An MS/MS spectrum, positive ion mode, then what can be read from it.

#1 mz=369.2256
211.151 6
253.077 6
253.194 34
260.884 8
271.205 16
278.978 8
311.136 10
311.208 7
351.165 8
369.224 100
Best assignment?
C18H34NaO6+; most likely C18H34O6 as [M+Na]+. No structure assigned. Another ion of the same compound would help confirm this. RT = 200 s

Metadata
Species: Homo sapiens
Instrument: maXis
Preparation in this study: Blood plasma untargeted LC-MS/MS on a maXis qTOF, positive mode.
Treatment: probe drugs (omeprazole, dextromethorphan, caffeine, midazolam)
Material: blood plasma
Method: LC-MS/MS positive mode maXis
Clinical group: after antibiotics
Time: 360 min after dosing
Data set: INN - Drug Metabolism Blood
Tags: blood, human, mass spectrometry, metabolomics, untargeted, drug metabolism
